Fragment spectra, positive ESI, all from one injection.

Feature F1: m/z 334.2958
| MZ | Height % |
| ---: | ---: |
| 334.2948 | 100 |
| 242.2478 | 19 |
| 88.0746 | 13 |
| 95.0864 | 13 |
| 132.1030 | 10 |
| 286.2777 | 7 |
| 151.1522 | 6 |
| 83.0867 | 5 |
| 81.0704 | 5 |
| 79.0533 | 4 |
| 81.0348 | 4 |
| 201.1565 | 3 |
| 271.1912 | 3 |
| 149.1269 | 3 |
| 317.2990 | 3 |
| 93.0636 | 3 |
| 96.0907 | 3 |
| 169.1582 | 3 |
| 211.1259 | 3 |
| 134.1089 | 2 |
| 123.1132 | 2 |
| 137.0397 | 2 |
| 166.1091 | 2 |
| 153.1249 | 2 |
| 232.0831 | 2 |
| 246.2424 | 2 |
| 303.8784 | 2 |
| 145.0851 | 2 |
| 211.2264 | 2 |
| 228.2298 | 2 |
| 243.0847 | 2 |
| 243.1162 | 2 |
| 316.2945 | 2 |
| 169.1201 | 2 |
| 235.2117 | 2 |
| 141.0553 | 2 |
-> Composition C18H40NO4+; not identified further. A better scan would help confirm this. Elutes at 230 s.

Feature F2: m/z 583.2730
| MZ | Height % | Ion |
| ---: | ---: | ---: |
| 583.2733 | 100 | C27H44NaO12+ (precursor) |
| 581.2932 | 20 |  |
| 523.2522 | 11 | C25H40NaO10+ (C2H4O2 lost) |
| 201.1636 | 8 | C15H21+ |
| 145.1020 | 5 | C11H13+ |
| 159.1164 | 4 | C12H15+ |
| 95.0874 | 4 |  |
| 131.0845 | 4 |  |
| 524.2537 | 3 |  |
| 117.0704 | 3 | C9H9+ |
| 463.2255 | 3 |  |
| 119.0862 | 2 | C9H11+ |
| 461.2473 | 2 |  |
| 133.1009 | 2 | C10H13+ |
| 403.2063 | 2 |  |
| 107.0868 | 2 | C8H11+ |
| 81.0691 | 2 | C6H9+ |
| 173.1351 | 2 |  |
| 109.1017 | 2 | C8H13+ |
| 199.1481 | 1 | C15H19+ |
| 521.2670 | 1 |  |
| 146.1056 | 1 |  |
| 341.2087 | 1 | C20H30NaO3+ |
| 462.2572 | 1 |  |
| 135.1161 | 1 |  |
| 105.0703 | 1 | C8H9+ |
| 401.2349 | 1 | C24H33O5+ |
| 89.0603 | 1 | C4H9O2+ |
| 116.0629 | 1 |  |
| 161.1315 | 1 |  |
| 343.1830 | 1 |  |
| 227.1801 | 1 | C17H23+ |
| 85.1012 | 1 | C6H13+ |
| 93.0692 | 1 | C7H9+ |
| 165.0927 | 1 |  |
| 123.1165 | 1 | C9H15+ |
-> Best ion formula, uncertain: C27H44NaO12+. A better scan would help confirm this. Elutes at 222 s.

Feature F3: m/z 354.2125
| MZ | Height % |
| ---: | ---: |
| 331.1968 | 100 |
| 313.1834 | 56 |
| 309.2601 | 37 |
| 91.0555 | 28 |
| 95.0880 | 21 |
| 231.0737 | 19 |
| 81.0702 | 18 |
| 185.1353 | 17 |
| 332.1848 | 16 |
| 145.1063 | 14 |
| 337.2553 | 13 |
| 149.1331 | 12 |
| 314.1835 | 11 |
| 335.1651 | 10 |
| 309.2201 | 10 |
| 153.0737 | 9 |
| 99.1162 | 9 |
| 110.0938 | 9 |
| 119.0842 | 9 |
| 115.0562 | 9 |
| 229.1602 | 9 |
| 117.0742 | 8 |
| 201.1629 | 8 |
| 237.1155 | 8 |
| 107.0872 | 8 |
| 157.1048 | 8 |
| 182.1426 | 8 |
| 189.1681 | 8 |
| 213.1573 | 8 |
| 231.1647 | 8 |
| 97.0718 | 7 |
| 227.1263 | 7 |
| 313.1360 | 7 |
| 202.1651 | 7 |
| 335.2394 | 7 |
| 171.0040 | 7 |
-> Small ions: 149.1331 C11H17+, 99.1162 C7H15+, 91.0555 C7H7+, 81.0702 C6H9+. Commonly read as 91.0555 (benzyl or tropylium), though other structures fit. No formula scored well. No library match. Elutes at 210 s.

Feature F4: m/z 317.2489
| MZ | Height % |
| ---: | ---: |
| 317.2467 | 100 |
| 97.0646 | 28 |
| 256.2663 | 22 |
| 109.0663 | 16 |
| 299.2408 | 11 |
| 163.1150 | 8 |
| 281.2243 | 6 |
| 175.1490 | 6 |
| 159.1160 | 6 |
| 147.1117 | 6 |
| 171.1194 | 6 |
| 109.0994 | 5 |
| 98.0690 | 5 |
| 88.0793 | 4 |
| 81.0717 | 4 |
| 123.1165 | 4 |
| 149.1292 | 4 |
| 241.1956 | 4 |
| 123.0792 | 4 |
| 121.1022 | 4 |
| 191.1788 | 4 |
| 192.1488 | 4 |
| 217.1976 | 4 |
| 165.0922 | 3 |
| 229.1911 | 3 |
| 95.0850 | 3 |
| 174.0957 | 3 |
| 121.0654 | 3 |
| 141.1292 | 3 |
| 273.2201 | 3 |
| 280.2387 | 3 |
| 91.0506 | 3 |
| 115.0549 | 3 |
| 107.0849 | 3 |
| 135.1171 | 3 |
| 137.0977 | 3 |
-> Composition C21H33O2+; not identified further. A better scan would help confirm this. Elutes at 226 s.

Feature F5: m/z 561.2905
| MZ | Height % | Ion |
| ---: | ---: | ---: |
| 201.1644 | 100 | C15H21+ |
| 145.1015 | 19 | C11H13+ |
| 202.1703 | 13 |  |
| 261.1855 | 11 | C17H25O2+ |
| 95.0849 | 9 | C7H11+ |
| 173.1311 | 8 |  |
| 133.1022 | 7 | C10H13+ |
| 159.1171 | 7 | C12H15+ |
| 117.0686 | 6 |  |
| 107.0848 | 6 | C8H11+ |
| 259.2054 | 6 | C18H27O+ |
| 91.0544 | 5 | C7H7+ |
| 105.0683 | 5 |  |
| 131.0873 | 5 |  |
| 121.1018 | 4 | C9H13+ |
| 277.2167 | 4 | C18H29O2+ |
| 147.1146 | 4 |  |
| 119.0844 | 4 |  |
| 118.0759 | 4 |  |
| 79.0548 | 4 |  |
| 559.3840 | 4 |  |
| 172.1216 | 3 |  |
| 203.1704 | 3 |  |
| 279.1928 | 3 |  |
| 130.0775 | 3 |  |
| 83.0488 | 3 |  |
| 87.0428 | 3 |  |
| 319.2332 | 3 |  |
| 339.2307 | 3 |  |
| 81.0700 | 3 |  |
| 89.0592 | 3 |  |
| 98.9827 | 3 |  |
| 151.0800 | 3 |  |
| 283.1736 | 2 |  |
| 115.0540 | 2 |  |
| 92.0577 | 2 |  |
-> Best ion formula, uncertain: C27H45O12+. This ion alone may not settle the call. Elutes at 222 s.

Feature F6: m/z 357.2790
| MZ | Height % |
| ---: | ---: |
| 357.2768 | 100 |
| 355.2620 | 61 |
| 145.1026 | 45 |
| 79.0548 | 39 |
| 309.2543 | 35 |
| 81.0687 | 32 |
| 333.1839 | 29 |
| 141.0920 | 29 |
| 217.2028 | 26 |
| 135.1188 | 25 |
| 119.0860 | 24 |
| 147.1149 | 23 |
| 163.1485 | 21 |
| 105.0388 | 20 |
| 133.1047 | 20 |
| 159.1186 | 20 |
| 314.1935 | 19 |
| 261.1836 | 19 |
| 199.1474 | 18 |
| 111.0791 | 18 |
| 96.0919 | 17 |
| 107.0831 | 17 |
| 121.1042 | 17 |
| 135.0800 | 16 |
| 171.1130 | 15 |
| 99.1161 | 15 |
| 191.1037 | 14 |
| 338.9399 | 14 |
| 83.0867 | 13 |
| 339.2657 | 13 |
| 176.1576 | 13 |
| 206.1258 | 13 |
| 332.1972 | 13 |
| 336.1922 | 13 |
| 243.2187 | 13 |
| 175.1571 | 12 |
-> Candidate ion formulas, none certain: C24H37O2+ (39% of fragment height). Under C24H37O2+: fragment formulas: 199.1474 C15H19+, 163.1485 C12H19+, 145.1026 C11H13+, 141.0920 C8H13O2+, 135.0800 C9H11O+, 119.0860 C9H11+, 99.1161 C7H15+, 83.0867 C6H11+, 79.0548 C6H7+. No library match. Elutes at 213 s.

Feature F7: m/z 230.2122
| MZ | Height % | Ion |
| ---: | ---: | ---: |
| 230.2115 | 100 | C13H28NO2+ (precursor) |
| 202.2169 | 35 | C12H28NO+ (CO lost) |
| 212.2018 | 15 | C13H26NO+ (H2O lost) |
| 213.2014 | 2 |  |
| 85.0993 | 2 |  |
| 90.0535 | 2 |  |
| 203.2205 | 2 |  |
| 177.9630 | 1 |  |
| 219.8807 | 1 |  |
| 184.2077 | 1 |  |
| 95.9292 | 1 |  |
| 151.1492 | 1 |  |
| 202.1826 | 1 |  |
| 210.1870 | 1 |  |
| 183.1724 | 1 |  |
| 135.0779 | 1 |  |
| 83.0869 | 1 |  |
| 124.0857 | 1 |  |
| 129.0723 | 1 |  |
-> Ion C13H28NO2+, likely [M+H]+ of C13H27NO2; structure open. A better scan would help confirm this. Elutes at 218 s.

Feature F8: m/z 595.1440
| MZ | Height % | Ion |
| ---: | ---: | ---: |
| 193.0505 | 100 | C10H9O4+ |
| 149.0239 | 84 | C8H5O3+ |
| 89.0601 | 53 | C4H9O2+ |
| 237.0776 | 46 | C12H13O5+ |
| 577.1331 | 38 | C30H25O12+ (H2O lost) |
| 429.1231 | 25 |  |
| 556.3472 | 24 |  |
| 133.0843 | 23 |  |
| 556.8593 | 21 |  |
| 194.0558 | 20 |  |
| 535.2471 | 20 |  |
| 385.0872 | 19 |  |
| 177.1104 | 18 |  |
| 199.1306 | 16 |  |
| 342.0740 | 14 | C18H14O7+• |
| 341.0758 | 12 |  |
| 166.0906 | 11 |  |
| 359.0736 | 11 |  |
| 592.3670 | 10 |  |
| 377.2670 | 9 |  |
| 395.2402 | 8 |  |
| 124.0802 | 8 |  |
| 98.9851 | 7 |  |
| 238.0819 | 7 |  |
| 117.0910 | 7 | C6H13O2+ |
| 155.0812 | 7 |  |
| 517.3606 | 7 |  |
| 132.0814 | 7 |  |
| 557.3792 | 6 |  |
| 107.0556 | 6 |  |
| 430.1204 | 6 |  |
| 221.1462 | 6 |  |
| 245.1586 | 6 |  |
| 299.1992 | 6 |  |
| 338.2355 | 6 |  |
| 80.0544 | 6 |  |
-> Ion C30H27O13+, likely [M+H]+ of C30H26O13; structure open. Elutes at 224 s.
Structure candidates for C30H26O13 [M+H]+, most likely first: O=C(O)c1ccc(C(=O)OCCOC(=O)c2ccc(C(=O)OCCOC(=O)c3ccc(C(=O)OCCO)cc3)cc2)cc1: 0.43; O=C(O)c1ccc(C(=O)OCCOCCOCCOC(=O)c2ccc(C(=O)OC(=O)c3cccc(C(=O)O)c3)cc2)cc1: 0.06; none of these: 0.51

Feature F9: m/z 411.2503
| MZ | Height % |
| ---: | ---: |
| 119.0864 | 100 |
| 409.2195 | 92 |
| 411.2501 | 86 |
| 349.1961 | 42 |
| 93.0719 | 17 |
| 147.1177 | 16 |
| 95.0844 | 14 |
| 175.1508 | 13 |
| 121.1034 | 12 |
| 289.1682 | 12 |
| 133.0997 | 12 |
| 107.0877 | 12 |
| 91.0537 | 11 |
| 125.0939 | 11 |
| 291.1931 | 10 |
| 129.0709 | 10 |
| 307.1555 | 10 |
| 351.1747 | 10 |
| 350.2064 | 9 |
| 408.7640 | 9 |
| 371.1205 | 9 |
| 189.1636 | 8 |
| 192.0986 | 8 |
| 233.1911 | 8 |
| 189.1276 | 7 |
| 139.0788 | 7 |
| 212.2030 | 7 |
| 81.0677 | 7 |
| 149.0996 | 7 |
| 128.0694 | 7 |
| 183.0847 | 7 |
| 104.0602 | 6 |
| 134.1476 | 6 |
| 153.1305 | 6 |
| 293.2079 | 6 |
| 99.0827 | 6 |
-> Best ion formula, uncertain: C24H36NaO4+. Elutes at 218 s.

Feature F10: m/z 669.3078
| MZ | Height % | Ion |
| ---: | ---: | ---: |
| 669.3079 | 100 | C31H50NaO14+ (precursor) |
| 667.3324 | 37 |  |
| 227.1804 | 18 | C17H23+ |
| 609.2868 | 11 | C29H46NaO12+ (C2H4O2 lost) |
| 95.0861 | 10 | C7H11+ |
| 171.1175 | 8 | C13H15+ |
| 129.0699 | 8 | C10H9+ |
| 429.2273 | 7 | C23H34NaO6+ |
| 143.0874 | 7 |  |
| 427.2478 | 6 | C24H36NaO5+ |
| 133.0993 | 6 |  |
| 228.1855 | 6 |  |
| 489.2458 | 6 | C25H38NaO8+ |
| 157.1001 | 5 |  |
| 130.0777 | 5 | C10H10+• |
| 159.1201 | 5 |  |
| 549.2675 | 4 |  |
| 607.3049 | 4 |  |
| 145.1014 | 4 | C11H13+ |
| 147.1174 | 4 | C11H15+ |
| 487.2661 | 4 | C26H40NaO7+ |
| 105.0688 | 4 |  |
| 369.2011 | 3 |  |
| 131.0869 | 3 | C10H11+ |
| 666.4578 | 3 |  |
| 359.2300 | 3 |  |
| 111.0813 | 3 | C7H11O+ |
| 491.2545 | 3 |  |
| 107.0864 | 3 | C8H11+ |
| 91.0537 | 2 | C7H7+ |
| 128.0625 | 2 |  |
| 185.1316 | 2 |  |
| 105.0514 | 2 |  |
| 367.2194 | 2 |  |
| 667.4518 | 2 |  |
| 161.1325 | 2 | C12H17+ |
-> Best ion formula, uncertain: C31H50NaO14+. A better scan would help confirm this. Elutes at 228 s.

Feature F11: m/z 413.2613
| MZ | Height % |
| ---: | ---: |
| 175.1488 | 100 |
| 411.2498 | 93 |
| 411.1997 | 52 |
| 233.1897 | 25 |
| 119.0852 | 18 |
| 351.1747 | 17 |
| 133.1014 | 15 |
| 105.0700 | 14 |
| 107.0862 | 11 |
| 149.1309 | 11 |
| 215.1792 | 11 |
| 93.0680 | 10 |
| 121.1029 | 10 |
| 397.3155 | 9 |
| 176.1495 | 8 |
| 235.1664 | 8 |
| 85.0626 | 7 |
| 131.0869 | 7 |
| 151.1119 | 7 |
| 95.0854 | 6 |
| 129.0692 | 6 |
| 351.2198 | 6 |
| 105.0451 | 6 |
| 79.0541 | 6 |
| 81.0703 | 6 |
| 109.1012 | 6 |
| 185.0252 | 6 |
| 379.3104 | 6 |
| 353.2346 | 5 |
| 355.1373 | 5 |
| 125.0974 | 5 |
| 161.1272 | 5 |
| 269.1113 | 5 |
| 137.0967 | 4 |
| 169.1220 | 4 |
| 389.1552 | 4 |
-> Small ions: 133.1014 C10H13+, 131.0869 C10H11+, 125.0974 C8H13O+, 119.0852 C9H11+, 109.1012 C8H13+, 107.0862 C8H11+, 105.0700 C8H9+, 105.0451 C6H5N2+, 95.0854 C7H11+, 81.0703 C6H9+, 79.0541 C6H7+. No formula scored well. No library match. Elutes at 213 s.

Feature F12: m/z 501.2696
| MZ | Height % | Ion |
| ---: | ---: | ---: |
| 201.1655 | 100 | C15H21+ |
| 145.1009 | 31 | C11H13+ |
| 131.0850 | 19 | C10H11+ |
| 202.1681 | 16 |  |
| 119.0879 | 16 |  |
| 95.0879 | 15 |  |
| 117.0711 | 14 | C9H9+ |
| 91.0542 | 13 | C7H7+ |
| 105.0702 | 12 | C8H9+ |
| 129.0699 | 12 | C10H9+ |
| 107.0870 | 12 |  |
| 79.0549 | 11 | C6H7+ |
| 259.2098 | 11 |  |
| 159.1190 | 8 |  |
| 146.1051 | 7 |  |
| 203.1688 | 6 |  |
| 261.1914 | 5 |  |
| 89.0611 | 5 |  |
| 115.0528 | 5 |  |
| 121.1047 | 5 |  |
| 133.0972 | 5 |  |
| 498.2299 | 5 |  |
| 144.0909 | 5 |  |
| 173.1344 | 4 |  |
| 132.0917 | 4 |  |
| 219.1788 | 4 |  |
| 149.0943 | 4 |  |
| 157.1003 | 4 |  |
| 111.1183 | 3 |  |
| 143.0847 | 3 |  |
| 241.1972 | 3 |  |
| 498.2689 | 3 |  |
| 105.1085 | 3 |  |
| 277.0019 | 3 |  |
| 94.0707 | 3 |  |
| 200.9929 | 3 |  |
-> Ion C25H41O10+, likely [M+H]+ of C25H40O10; structure open. Elutes at 222 s.

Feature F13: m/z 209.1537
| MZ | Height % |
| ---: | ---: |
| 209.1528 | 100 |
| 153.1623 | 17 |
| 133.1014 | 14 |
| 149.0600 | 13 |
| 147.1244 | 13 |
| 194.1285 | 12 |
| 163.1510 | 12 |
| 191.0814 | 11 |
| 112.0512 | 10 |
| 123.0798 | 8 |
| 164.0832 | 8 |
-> Ion C13H21O2+, likely [M+H]+ of C13H20O2; structure open. Elutes at 228 s.

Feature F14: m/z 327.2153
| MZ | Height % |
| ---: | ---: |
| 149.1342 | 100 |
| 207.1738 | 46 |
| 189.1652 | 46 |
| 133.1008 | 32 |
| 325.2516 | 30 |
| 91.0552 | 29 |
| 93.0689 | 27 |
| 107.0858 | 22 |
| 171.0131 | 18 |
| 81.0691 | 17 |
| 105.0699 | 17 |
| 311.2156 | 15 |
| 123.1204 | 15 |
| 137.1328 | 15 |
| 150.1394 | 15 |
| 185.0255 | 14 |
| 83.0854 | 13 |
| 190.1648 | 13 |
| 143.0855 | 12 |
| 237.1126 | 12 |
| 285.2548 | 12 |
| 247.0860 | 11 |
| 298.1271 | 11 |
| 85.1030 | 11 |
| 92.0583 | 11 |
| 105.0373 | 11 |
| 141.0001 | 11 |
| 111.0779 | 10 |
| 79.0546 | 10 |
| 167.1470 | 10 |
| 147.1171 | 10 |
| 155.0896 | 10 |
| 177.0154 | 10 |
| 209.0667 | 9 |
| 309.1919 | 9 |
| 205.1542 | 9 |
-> Best ion formula, uncertain: C18H31O5+. A better scan would help confirm this. Elutes at 218 s.

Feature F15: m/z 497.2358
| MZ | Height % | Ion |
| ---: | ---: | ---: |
| 497.2366 | 100 | C23H38NaO10+ (precursor) |
| 495.2563 | 33 |  |
| 437.2137 | 22 | C21H34NaO8+ (C2H4O2 lost) |
| 175.1486 | 20 | C13H19+ |
| 119.0854 | 10 | C9H11+ |
| 133.1020 | 9 | C10H13+ |
| 105.0700 | 8 | C8H9+ |
| 377.1923 | 7 | C19H30NaO6+ |
| 435.2382 | 6 | C22H36NaO7+ (CH2O3 lost) |
| 91.0566 | 6 |  |
| 147.1148 | 4 |  |
| 173.1339 | 4 | C13H17+ |
| 95.0853 | 4 | C7H11+ |
| 176.1502 | 4 |  |
| 107.0859 | 4 | C8H11+ |
| 81.0705 | 3 | C6H9+ |
| 201.1638 | 3 | C15H21+ |
| 438.2179 | 3 |  |
| 117.0698 | 3 | C9H9+ |
| 137.0992 | 3 |  |
| 109.1045 | 3 |  |
| 145.0985 | 2 |  |
| 375.2182 | 2 | C22H31O5+ |
| 257.1522 | 2 | C15H22NaO2+ |
| 257.1871 | 2 | C16H26NaO+ |
| 121.1007 | 2 | C9H13+ |
| 436.2444 | 2 |  |
| 187.1482 | 2 | C14H19+ |
| 131.0839 | 2 |  |
| 494.2504 | 2 |  |
| 146.1108 | 2 |  |
| 79.0550 | 2 | C6H7+ |
| 159.1139 | 2 |  |
| 123.1197 | 2 |  |
| 93.0719 | 2 |  |
| 454.3158 | 2 |  |
-> Best ion formula, uncertain: C23H38NaO10+. Elutes at 217 s.

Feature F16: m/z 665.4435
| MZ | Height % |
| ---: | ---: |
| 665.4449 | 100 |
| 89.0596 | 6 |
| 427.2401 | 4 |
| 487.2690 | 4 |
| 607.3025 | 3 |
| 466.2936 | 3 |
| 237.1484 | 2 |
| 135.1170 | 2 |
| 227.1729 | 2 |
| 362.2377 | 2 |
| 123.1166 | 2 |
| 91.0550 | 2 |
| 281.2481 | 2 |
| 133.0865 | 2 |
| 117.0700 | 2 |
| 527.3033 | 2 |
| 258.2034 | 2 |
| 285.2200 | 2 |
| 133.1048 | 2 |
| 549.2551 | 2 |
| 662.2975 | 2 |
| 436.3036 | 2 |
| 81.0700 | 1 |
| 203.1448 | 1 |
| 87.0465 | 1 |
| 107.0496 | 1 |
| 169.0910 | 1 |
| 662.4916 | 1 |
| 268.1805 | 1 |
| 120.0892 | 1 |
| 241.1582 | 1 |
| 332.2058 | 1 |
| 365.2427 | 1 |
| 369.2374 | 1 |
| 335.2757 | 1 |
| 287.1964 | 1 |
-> Small ions: 135.1170 C10H15+, 123.1166 C9H15+, 117.0700 C9H9+, 91.0550 C7H7+, 89.0596 C4H9O2+, 81.0700 C6H9+. Commonly read as 91.0550 (benzyl or tropylium), 89.0596 (polyethylene glycol unit), though other structures fit. No formula scored well. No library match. Elutes at 233 s.

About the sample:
Species: Homo sapiens
Mass spectrometer: maXis
Extract: 90% ethanol
Method: RP C18 LC-MS/MS positive, maXis qTOF
Material: feces (swab extract)
Study: AMG 500 antibiotics 09222016
Tags: Fecal, American Gut, antibiotic
Repository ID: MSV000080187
